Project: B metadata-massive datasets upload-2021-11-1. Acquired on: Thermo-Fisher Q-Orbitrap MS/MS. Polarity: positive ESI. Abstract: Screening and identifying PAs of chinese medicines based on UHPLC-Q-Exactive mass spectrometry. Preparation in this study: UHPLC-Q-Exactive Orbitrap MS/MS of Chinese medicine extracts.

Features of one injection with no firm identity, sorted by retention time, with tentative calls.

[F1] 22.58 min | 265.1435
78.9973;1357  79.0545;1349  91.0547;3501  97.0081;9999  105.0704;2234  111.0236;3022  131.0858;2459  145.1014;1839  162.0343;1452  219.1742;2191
Ion C15H21O4+, likely [M+H]+ of C15H20O4; structure open. Estimated probability 0.87.
Peaks:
  79.0545 = C6H7+
  91.0547 = C7H7+
  105.0704 = C8H9+
  131.0858 = C10H11+
  145.1014 = C11H13+

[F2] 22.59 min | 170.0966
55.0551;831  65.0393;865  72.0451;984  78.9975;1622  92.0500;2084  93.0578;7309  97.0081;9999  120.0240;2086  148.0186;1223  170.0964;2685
Composition C12H12N+; not identified further.

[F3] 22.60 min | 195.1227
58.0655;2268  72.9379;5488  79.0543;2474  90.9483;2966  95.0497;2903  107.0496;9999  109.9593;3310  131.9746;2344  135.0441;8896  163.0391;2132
Best ion formula, uncertain: C8H19O5+. Much of the strong signal is not assigned to this ion.

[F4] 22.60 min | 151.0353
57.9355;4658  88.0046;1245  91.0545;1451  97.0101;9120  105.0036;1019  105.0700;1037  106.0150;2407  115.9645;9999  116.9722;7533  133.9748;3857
Precursor loses CH3NO to 106.0150.

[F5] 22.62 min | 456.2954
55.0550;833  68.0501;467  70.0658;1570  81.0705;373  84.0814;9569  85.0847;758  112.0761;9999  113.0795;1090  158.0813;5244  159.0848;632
Formula candidates: C24H42NO7+, score 0.60. If C24H42NO7+: assigned ions: 158.0813 C7H12NO3+, 55.0550 C4H7+.

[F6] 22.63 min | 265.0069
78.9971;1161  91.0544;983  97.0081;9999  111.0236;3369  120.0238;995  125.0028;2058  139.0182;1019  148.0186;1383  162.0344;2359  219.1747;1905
No annotation.

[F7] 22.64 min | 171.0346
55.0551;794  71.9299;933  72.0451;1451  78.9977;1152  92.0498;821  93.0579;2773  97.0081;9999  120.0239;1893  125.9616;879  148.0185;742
Low-mass fragments fit 92.0498 C6H6N+.

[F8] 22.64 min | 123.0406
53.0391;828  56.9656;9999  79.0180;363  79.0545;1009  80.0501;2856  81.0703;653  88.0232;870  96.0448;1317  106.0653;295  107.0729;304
Low-mass fragments fit 53.0391 C4H5+.
